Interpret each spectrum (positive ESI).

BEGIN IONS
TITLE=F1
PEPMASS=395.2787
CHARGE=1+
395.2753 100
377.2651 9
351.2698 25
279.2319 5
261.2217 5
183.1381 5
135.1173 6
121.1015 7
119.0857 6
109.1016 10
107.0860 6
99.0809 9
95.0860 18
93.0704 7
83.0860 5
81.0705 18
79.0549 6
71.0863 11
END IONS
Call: Small ions: 135.1173 C10H15+, 121.1015 C9H13+, 119.0857 C9H11+, 109.1016 C8H13+, 107.0860 C8H11+, 99.0809 C6H11O+, 95.0860 C7H11+, 93.0704 C7H9+, 83.0860 C6H11+, 81.0705 C6H9+, 79.0549 C6H7+, 71.0863 C5H11+. Formula: undetermined. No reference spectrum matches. RT = 12.9 min

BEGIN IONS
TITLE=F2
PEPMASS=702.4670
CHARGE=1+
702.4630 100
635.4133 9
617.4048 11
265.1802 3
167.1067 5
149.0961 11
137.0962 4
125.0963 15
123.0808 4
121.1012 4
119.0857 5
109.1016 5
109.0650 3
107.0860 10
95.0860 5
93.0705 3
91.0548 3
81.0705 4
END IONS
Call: Small ions: 149.0961 C10H13O+, 137.0962 C9H13O+, 125.0963 C8H13O+, 123.0808 C8H11O+, 121.1012 C9H13+, 119.0857 C9H11+, 109.1016 C8H13+, 109.0650 C7H9O+, 107.0860 C8H11+, 95.0860 C7H11+, 93.0705 C7H9+, 91.0548 C7H7+, 81.0705 C6H9+. Often a marker: 91.0548 (benzyl or tropylium); isomers are possible. Formula: undetermined. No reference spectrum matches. RT = 13.0 min

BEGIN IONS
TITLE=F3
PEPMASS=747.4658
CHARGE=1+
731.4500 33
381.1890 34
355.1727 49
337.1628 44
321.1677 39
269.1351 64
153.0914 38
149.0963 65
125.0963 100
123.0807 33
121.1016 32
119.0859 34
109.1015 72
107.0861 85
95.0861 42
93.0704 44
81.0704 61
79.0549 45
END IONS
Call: Best ion formula, uncertain: C42H67O11+. A better scan would help confirm this. RT = 13.1 min.
Peak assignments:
- 79.0549 C6H7+
- 81.0704 C6H9+
- 93.0704 C7H9+
- 95.0861 C7H11+
- 107.0861 C8H11+
- 109.1015 C8H13+
- 119.0859 C9H11+
- 121.1016 C9H13+
- 123.0807 C8H11O+
- 125.0963 C8H13O+
- 149.0963 C10H13O+
- 153.0914 C9H13O2+

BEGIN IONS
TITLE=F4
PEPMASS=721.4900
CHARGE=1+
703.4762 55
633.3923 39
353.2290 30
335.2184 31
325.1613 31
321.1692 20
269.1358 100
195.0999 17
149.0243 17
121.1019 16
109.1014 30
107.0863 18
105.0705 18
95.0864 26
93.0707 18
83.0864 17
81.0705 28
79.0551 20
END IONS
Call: Small ions: 121.1019 C9H13+, 109.1014 C8H13+, 107.0863 C8H11+, 105.0705 C8H9+, 81.0705 C6H9+. Formula: undetermined. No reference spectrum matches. RT = 13.1 min

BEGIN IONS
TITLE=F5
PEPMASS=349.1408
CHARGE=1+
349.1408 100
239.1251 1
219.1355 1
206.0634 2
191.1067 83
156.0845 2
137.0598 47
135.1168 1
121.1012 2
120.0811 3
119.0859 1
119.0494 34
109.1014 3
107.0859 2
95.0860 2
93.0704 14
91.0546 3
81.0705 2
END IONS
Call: Small ions: 93.0704 C7H9+. Candidate ion formulas, none certain: C20H22NaO4+ 0.13. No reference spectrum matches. RT = 13.1 min

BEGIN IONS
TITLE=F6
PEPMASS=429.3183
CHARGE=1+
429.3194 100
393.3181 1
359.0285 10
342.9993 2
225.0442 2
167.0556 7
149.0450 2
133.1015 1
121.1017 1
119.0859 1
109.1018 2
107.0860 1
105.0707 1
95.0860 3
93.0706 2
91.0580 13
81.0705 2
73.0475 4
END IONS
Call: Reads as siloxane background ion. RT = 13.1 min

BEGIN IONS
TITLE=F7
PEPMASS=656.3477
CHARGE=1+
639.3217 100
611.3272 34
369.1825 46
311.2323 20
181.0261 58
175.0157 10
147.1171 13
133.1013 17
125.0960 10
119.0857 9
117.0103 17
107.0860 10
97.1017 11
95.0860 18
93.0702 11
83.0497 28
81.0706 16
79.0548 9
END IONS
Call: Neutral losses: NH3 to 639.3217, CH3NO to 611.3272. Small ions: 147.1171 C11H15+, 133.1013 C10H13+, 125.0960 C8H13O+, 119.0857 C9H11+, 107.0860 C8H11+, 97.1017 C7H13+, 95.0860 C7H11+, 93.0702 C7H9+, 83.0497 C5H7O+, 81.0706 C6H9+, 79.0548 C6H7+. Formula: undetermined. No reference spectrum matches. RT = 13.2 min

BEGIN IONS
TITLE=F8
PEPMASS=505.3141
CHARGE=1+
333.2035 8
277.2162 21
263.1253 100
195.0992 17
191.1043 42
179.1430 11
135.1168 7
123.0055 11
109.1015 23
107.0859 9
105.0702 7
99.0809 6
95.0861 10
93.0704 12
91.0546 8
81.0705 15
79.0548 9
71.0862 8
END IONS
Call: Small ions: 135.1168 C10H15+, 109.1015 C8H13+, 107.0859 C8H11+, 105.0702 C8H9+, 99.0809 C6H11O+, 95.0861 C7H11+, 93.0704 C7H9+, 91.0546 C7H7+, 81.0705 C6H9+, 79.0548 C6H7+, 71.0862 C5H11+. Candidate ion formulas, none certain: C27H46NaO7+ 0.14. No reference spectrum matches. RT = 13.2 min

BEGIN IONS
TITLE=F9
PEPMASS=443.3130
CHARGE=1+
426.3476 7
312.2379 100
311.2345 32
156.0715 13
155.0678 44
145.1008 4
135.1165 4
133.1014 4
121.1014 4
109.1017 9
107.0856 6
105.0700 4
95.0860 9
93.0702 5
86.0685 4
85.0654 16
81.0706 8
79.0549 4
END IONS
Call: Small ions: 109.1017 C8H13+, 107.0856 C8H11+, 95.0860 C7H11+, 85.0654 C5H9O+, 81.0706 C6H9+. Formula: undetermined. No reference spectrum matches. RT = 13.2 min

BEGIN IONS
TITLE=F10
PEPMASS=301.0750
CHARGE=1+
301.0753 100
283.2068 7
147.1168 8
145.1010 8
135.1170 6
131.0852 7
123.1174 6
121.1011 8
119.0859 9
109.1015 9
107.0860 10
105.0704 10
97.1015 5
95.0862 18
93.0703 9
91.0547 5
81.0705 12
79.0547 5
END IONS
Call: Small ions: 147.1168 C11H15+, 145.1010 C11H13+, 135.1170 C10H15+, 131.0852 C10H11+, 123.1174 C9H15+, 121.1011 C9H13+, 119.0859 C9H11+, 109.1015 C8H13+, 107.0860 C8H11+, 105.0704 C8H9+, 97.1015 C7H13+, 95.0862 C7H11+, 93.0703 C7H9+, 91.0547 C7H7+, 81.0705 C6H9+, 79.0547 C6H7+. Often a marker: 91.0547 (benzyl or tropylium); isomers are possible. Formula: undetermined. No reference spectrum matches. RT = 13.3 min

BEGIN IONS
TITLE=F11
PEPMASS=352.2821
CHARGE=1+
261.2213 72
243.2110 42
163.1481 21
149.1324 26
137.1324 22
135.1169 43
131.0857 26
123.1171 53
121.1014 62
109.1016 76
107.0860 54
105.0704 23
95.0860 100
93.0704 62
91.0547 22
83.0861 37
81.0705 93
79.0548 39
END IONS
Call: Small ions: 149.1324 C11H17+, 137.1324 C10H17+, 135.1169 C10H15+, 131.0857 C10H11+, 123.1171 C9H15+, 121.1014 C9H13+, 109.1016 C8H13+, 107.0860 C8H11+, 105.0704 C8H9+, 95.0860 C7H11+, 93.0704 C7H9+, 91.0547 C7H7+, 83.0861 C6H11+, 81.0705 C6H9+, 79.0548 C6H7+. Often a marker: 91.0547 (benzyl or tropylium); isomers are possible. Formula: undetermined. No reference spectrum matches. RT = 13.3 min

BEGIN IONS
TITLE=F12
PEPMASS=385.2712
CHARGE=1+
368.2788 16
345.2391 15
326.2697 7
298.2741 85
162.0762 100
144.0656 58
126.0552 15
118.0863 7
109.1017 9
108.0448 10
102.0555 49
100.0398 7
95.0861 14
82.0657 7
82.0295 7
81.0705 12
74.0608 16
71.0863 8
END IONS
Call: Small ions: 144.0656 C6H10NO3+, 126.0552 C6H8NO2+, 118.0863 C5H12NO2+, 109.1017 C8H13+, 108.0448 C6H6NO+, 102.0555 C4H8NO2+, 100.0398 C4H6NO2+, 95.0861 C7H11+, 82.0657 C5H8N+, 82.0295 C4H4NO+, 81.0705 C6H9+, 74.0608 C3H8NO+. Formula: undetermined. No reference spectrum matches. RT = 13.3 min

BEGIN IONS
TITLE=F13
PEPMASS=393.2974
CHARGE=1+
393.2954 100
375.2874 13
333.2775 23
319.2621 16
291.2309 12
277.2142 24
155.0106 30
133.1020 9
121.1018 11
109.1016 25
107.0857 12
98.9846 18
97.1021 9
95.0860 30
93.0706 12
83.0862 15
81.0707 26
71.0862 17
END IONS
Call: Neutral losses: H2O to 375.2874, C2H4O2 to 333.2775. Small ions: 133.1020 C10H13+, 121.1018 C9H13+, 109.1016 C8H13+, 107.0857 C8H11+, 95.0860 C7H11+, 93.0706 C7H9+, 83.0862 C6H11+, 71.0862 C5H11+. Formula: undetermined. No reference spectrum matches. RT = 13.3 min

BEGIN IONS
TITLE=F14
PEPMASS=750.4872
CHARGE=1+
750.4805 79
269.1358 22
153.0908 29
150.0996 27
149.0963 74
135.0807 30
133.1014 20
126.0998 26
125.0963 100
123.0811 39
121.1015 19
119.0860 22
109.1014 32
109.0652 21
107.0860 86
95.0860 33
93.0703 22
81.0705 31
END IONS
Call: Best ion formula, uncertain: C42H69O11+. The selected precursor is its M+1 isotope peak. RT = 13.3 min

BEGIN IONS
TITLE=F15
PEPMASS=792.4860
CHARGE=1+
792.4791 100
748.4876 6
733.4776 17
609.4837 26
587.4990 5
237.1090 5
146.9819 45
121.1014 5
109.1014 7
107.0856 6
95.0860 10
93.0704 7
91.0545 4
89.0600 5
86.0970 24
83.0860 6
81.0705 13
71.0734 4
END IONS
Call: Small ions: 121.1014 C9H13+, 109.1014 C8H13+, 107.0856 C8H11+, 95.0860 C7H11+, 93.0704 C7H9+, 91.0545 C7H7+, 89.0600 C4H9O2+, 86.0970 C5H12N+, 83.0860 C6H11+, 81.0705 C6H9+. Often a marker: 86.0970 (leucine or isoleucine immonium); isomers are possible. Formula: undetermined. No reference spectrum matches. RT = 13.3 min

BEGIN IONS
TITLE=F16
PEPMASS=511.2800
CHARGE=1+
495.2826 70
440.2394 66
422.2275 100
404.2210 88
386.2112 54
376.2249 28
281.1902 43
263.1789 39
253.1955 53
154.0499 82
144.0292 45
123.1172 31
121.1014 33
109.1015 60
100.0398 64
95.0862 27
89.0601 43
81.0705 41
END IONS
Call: Ion C29H39N2O6+, likely [M+H]+ of C29H38N2O6; structure open. A better scan would help confirm this. RT = 13.4 min.
Peak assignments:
- 81.0705 C6H9+
- 95.0862 C7H11+
- 100.0398 C4H6NO2+
- 109.1015 C8H13+
- 121.1014 C9H13+
- 123.1172 C9H15+
- 144.0292 C5H6NO4+
- 154.0499 C7H8NO3+
- 253.1955 C19H25+
- 263.1789 C20H23+
- 281.1902 C20H25O+
- 376.2249 C22H32O5+•
- 386.2112 C26H28NO2+
- 404.2210 C23H32O6+•

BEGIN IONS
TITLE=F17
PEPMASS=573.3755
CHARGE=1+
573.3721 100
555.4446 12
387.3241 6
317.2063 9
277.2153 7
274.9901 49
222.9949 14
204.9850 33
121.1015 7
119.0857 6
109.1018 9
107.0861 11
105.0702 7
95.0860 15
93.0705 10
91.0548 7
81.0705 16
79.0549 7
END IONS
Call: Small ions: 121.1015 C9H13+, 119.0857 C9H11+, 109.1018 C8H13+, 107.0861 C8H11+, 105.0702 C8H9+, 95.0860 C7H11+, 93.0705 C7H9+, 91.0548 C7H7+, 81.0705 C6H9+, 79.0549 C6H7+. Often a marker: 91.0548 (benzyl or tropylium); isomers are possible. Formula: undetermined. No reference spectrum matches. RT = 13.4 min

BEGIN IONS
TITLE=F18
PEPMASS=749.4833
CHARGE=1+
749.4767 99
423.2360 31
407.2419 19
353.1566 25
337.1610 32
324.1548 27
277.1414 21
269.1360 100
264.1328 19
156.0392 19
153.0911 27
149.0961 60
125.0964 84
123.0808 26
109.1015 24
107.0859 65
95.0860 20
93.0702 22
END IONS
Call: Small ions: 149.0961 C10H13O+, 125.0964 C8H13O+, 123.0808 C8H11O+, 109.1015 C8H13+, 107.0859 C8H11+, 95.0860 C7H11+, 93.0702 C7H9+. Formula: undetermined. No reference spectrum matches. RT = 13.4 min

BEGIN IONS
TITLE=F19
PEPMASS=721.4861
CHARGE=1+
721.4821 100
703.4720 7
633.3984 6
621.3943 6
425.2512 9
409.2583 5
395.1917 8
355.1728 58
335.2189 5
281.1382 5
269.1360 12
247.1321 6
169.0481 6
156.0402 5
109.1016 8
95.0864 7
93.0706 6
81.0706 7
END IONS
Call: Small ions: 109.1016 C8H13+, 93.0706 C7H9+, 81.0706 C6H9+. Formula: undetermined. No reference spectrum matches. RT = 13.5 min

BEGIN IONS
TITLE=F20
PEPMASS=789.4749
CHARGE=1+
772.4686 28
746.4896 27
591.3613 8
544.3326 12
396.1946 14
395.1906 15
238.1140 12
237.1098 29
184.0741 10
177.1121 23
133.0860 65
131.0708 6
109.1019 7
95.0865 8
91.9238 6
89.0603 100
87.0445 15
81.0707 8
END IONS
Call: Ion C42H70NaO12+, likely [M+Na]+ of C42H70O12; structure open. This ion alone may not settle the call. RT = 13.5 min.
Peak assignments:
- 81.0707 C6H9+
- 87.0445 C4H7O2+
- 95.0865 C7H11+
- 109.1019 C8H13+
- 131.0708 C6H11O3+
- 184.0741 C9H12O4+•
- 237.1098 C11H18NaO4+
- 396.1946 C24H28O5+•

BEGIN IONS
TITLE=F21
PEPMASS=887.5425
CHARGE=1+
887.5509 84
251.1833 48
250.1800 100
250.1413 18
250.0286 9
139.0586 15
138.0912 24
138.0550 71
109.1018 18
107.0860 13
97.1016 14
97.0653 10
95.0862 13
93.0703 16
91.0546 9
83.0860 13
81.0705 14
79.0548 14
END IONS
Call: Small ions: 138.0550 C7H8NO2+, 109.1018 C8H13+, 107.0860 C8H11+, 97.1016 C7H13+, 97.0653 C6H9O+, 95.0862 C7H11+, 93.0703 C7H9+, 91.0546 C7H7+, 83.0860 C6H11+, 81.0705 C6H9+, 79.0548 C6H7+. Formula: undetermined. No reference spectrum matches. RT = 13.5 min

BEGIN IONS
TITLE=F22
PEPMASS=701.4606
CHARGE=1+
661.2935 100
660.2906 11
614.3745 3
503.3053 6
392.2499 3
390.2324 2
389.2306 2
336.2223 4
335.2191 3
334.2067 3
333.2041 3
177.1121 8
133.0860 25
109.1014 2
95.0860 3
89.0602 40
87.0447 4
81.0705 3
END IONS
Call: Small ions: 133.0860 C6H13O3+, 89.0602 C4H9O2+. Often a marker: 133.0860 (polyethylene glycol unit), 89.0602 (polyethylene glycol unit); isomers are possible. Formula: undetermined. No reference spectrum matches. RT = 13.5 min

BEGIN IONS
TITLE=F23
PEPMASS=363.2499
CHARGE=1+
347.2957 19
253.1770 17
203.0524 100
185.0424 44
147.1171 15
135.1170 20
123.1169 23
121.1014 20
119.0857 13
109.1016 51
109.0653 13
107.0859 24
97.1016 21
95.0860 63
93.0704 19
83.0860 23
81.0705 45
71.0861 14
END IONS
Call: Small ions: 147.1171 C11H15+, 135.1170 C10H15+, 123.1169 C9H15+, 121.1014 C9H13+, 119.0857 C9H11+, 109.1016 C8H13+, 109.0653 C7H9O+, 107.0859 C8H11+, 97.1016 C7H13+, 95.0860 C7H11+, 93.0704 C7H9+, 83.0860 C6H11+, 81.0705 C6H9+, 71.0861 C5H11+. Formula: undetermined. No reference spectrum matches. RT = 13.5 min

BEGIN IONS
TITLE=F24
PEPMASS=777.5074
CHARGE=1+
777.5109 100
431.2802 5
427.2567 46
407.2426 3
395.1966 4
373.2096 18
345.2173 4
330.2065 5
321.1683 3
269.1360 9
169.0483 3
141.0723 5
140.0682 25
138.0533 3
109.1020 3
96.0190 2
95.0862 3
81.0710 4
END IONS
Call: Small ions: 96.0190 C3H2N3O+, 95.0862 C7H11+. Formula: undetermined. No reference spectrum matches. RT = 13.6 min

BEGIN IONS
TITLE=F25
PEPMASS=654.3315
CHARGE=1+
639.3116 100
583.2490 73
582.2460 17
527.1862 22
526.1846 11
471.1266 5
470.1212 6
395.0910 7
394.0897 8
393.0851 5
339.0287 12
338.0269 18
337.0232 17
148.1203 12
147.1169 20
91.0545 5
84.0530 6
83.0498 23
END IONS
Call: Best ion formula, uncertain: C33H54NO8P2+. A better scan would help confirm this. RT = 13.6 min.
Peak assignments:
- 83.0498 C5H7O+
- 91.0545 C7H7+
- 147.1169 C11H15+
- 337.0232 C11H15O8P2+
- 338.0269 C18H12O3P2+•
- 527.1862 C24H35NO8P2+•
- 583.2490 C28H43NO8P2+•
- 639.3116 C32H51NO8P2+•

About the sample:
Organism or sample type: Streptomyces clavuligerus
MS platform: Q Exactive
Extract: methanol
Genotype: nocE overexpression
Title: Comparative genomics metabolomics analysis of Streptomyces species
